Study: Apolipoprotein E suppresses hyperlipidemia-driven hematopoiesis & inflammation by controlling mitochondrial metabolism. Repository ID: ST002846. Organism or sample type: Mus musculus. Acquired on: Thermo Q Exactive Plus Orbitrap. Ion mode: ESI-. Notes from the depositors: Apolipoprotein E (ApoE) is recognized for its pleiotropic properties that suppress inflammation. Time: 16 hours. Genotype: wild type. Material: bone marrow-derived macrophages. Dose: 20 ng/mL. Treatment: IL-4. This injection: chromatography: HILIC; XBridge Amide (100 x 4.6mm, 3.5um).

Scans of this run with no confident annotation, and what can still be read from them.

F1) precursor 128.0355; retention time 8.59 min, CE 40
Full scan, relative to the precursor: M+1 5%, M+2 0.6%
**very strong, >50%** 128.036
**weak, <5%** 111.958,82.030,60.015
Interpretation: The ion is C5H6NO3-.

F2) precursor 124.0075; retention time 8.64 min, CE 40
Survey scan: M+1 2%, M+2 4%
**very strong, >50%** 124.008 [C2H6NO3S- (precursor)]
**strong, 20-50%** 79.958
**weak, <5%** 106.981 [C2H3O3S-],88.920,67.934,63.933,52.977
Interpretation: [M-H]- of C2H7NO3S; best candidate, uncertain: Taurine, NCCS(=O)(=O)O. Class: Organic sulfonic acids and derivatives. Estimated probability 0.64.
Possible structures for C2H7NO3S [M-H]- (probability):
Taurine, NCCS(=O)(=O)O (0.64)
not listed (0.36)

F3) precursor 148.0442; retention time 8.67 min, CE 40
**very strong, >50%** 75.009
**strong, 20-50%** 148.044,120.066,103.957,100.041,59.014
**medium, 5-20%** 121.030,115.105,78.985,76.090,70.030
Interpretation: The ion is C5H10NO2S-. A better scan would help confirm this. Much of the strong signal is not assigned to this ion.

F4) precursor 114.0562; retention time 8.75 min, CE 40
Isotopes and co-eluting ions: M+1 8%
**very strong, >50%** 114.056 [C5H8NO2- (precursor)]
**weak, <5%** 71.050 [C4H7O-],66.035 [C4H4N-]
Interpretation: C5H8NO2-; most likely C5H9NO2 as [M-H]-. No structure assigned. A better scan would help confirm this. Estimated probability 0.73.

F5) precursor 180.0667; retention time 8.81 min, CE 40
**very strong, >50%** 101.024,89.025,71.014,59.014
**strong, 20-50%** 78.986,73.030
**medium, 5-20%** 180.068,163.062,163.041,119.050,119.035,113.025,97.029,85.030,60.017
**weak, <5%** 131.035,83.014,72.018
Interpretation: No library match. No formula scored well. By mass alone: 113.025 C5H5O3-, 101.024 C4H5O3-, 85.030 C4H5O2-, 73.030 C3H5O2-, 71.014 C3H3O2-, 59.014 C2H3O2-. The spectrum may be mixed.

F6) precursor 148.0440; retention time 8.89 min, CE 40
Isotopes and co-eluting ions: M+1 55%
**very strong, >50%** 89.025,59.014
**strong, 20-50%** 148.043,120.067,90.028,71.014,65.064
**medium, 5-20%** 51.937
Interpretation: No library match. No formula scored well. By mass alone: 71.014 C3H3O2-, 59.014 C2H3O2-.

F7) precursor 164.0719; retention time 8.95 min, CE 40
**very strong, >50%** 147.046 [C9H7O2-]
**strong, 20-50%** 164.073 [C9H10NO2- (precursor)],128.036,72.009 [C2H2NO2-]
**weak, <5%** 121.030 [C7H5O2-],93.034 [C6H5O-]
Interpretation: Likely Phenylalanine, NC(Cc1ccccc1)C(=O)O or a close isomer (C9H11NO2, [M-H]-). Estimated probability 0.79.
Possible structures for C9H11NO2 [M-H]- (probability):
Phenylalanine, NC(Cc1ccccc1)C(=O)O (0.47)
not listed (0.53)

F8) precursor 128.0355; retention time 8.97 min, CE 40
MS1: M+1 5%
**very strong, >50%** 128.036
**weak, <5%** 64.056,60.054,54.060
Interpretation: The ion is C5H6NO3-.

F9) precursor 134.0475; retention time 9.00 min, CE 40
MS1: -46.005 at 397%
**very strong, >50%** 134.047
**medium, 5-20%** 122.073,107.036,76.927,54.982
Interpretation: The ion is C5H4N5-.

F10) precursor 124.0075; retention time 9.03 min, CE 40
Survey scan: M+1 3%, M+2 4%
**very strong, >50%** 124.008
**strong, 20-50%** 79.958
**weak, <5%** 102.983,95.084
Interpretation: [M-H]- of C2H7NO3S; best candidate, uncertain: Taurine, NCCS(=O)(=O)O. Estimated probability 0.52.
Possible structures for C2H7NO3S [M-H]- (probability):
Taurine, NCCS(=O)(=O)O (0.52)
dimethylsulfamic acid, CN(C)S(=O)(=O)O (0.04)
not listed (0.44)

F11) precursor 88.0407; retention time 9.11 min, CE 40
**very strong, >50%** 88.041 [C3H6NO2- (precursor)]
**medium, 5-20%** 59.014 [C2H3O2-]
**weak, <5%** 78.072,71.014 [C3H3O2-]
Interpretation: C3H6NO2-; most likely C3H7NO2 as [M-H]-. No structure assigned. Estimated probability 0.90.

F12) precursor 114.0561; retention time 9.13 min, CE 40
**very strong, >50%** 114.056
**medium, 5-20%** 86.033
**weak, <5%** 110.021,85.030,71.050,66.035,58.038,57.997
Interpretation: The ion is C5H8NO2-.

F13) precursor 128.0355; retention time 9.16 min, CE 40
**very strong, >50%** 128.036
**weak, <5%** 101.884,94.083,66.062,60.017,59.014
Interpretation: The ion is C5H6NO3-.

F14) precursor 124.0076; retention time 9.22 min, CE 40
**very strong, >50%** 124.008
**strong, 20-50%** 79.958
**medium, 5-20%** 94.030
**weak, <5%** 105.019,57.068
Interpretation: [M-H]- of C2H7NO3S; a weak lead is Taurine, NCCS(=O)(=O)O or something close to it. Estimated probability 0.52. The spectrum may be mixed.
Possible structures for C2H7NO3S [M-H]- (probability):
Taurine, NCCS(=O)(=O)O (0.48)
dimethylsulfamic acid, CN(C)S(=O)(=O)O (0.05)
ethylsulfamic acid, CCNS(=O)(=O)O (0.04)
not listed (0.43)

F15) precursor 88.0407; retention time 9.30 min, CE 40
**very strong, >50%** 88.041 [C3H6NO2- (precursor)]
**weak, <5%** 71.014 [C3H3O2-],70.030 [C3H4NO-],59.014 [C2H3O2-]
Interpretation: [M-H]- of C3H7NO2; best candidate, uncertain: beta-Alanine, NCCC(=O)O. Estimated probability 0.68.
Possible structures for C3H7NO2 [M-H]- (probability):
beta-Alanine, NCCC(=O)O (0.68)
Alanine, CC(N)C(=O)O (0.11)
3-aminoprop-1-ene-1,2-diol, NCC(O)=CO (0.07)
Lactamide, CC(O)C(N)=O (0.06)
not listed (0.08)

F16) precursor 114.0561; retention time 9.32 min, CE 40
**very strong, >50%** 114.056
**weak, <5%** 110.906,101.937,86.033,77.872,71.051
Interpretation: Best ion formula, uncertain: C5H8NO2-.

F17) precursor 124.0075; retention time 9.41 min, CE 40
**very strong, >50%** 124.008 [C2H6NO3S- (precursor)]
**strong, 20-50%** 79.958
**medium, 5-20%** 94.030
**weak, <5%** 96.046,66.035,59.014 [C2H3O2-],55.038
Interpretation: Likely Taurine, NCCS(=O)(=O)O or a close isomer (C2H7NO3S, [M-H]-). Estimated probability 0.79. The spectrum may be mixed.
Possible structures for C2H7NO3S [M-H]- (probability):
Taurine, NCCS(=O)(=O)O (0.49)
dimethylsulfamic acid, CN(C)S(=O)(=O)O (0.05)
not listed (0.46)

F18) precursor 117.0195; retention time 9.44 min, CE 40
**very strong, >50%** 59.014 [C2H3O2-]
**medium, 5-20%** 110.910
Interpretation: The ion is C4H5O4-. A better scan would help confirm this. Estimated probability 0.97. The spectrum may be mixed.

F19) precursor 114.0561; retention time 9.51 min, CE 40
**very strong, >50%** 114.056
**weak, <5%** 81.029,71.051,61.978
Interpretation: C5H8NO2-; most likely C5H9NO2 as [M-H]-. No structure assigned.

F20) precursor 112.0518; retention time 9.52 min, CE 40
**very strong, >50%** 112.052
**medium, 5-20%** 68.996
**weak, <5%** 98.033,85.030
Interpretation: C4H6N3O-; most likely C4H7N3O as [M-H]-. No structure assigned.

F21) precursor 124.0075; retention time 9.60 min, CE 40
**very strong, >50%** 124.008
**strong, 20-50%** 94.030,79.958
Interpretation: [M-H]- of C2H7NO3S, probably Taurine, NCCS(=O)(=O)O. Class: Organic sulfonic acids and derivatives. Estimated probability 0.74. The spectrum may be mixed.
Possible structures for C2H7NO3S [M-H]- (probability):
Taurine, NCCS(=O)(=O)O (0.74)
dimethylsulfamic acid, CN(C)S(=O)(=O)O (0.04)
not listed (0.22)

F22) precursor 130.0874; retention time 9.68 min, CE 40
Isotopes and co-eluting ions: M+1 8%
**very strong, >50%** 130.088 [C6H12NO2- (precursor)],88.041 [C3H6NO2-]
**weak, <5%** 128.035
Interpretation: The ion is C6H12NO2-. A better scan would help confirm this. Estimated probability 0.96.

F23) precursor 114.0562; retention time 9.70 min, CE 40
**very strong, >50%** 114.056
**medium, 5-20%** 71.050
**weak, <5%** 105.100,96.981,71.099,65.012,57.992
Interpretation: C5H8NO2-; most likely C5H9NO2 as [M-H]-. No structure assigned.

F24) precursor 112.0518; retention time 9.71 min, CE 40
**very strong, >50%** 112.052 [C4H6N3O- (precursor)]
**weak, <5%** 97.028 [C3H3N3O-•],68.996
Interpretation: C4H6N3O-; most likely C4H7N3O as [M-H]-. No structure assigned. A better scan would help confirm this. Estimated probability 0.76.

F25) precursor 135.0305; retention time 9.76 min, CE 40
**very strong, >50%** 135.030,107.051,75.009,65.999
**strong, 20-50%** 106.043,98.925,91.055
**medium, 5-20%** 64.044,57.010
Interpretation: Best ion formula, uncertain: C4H7O5-. This ion alone may not settle the call.
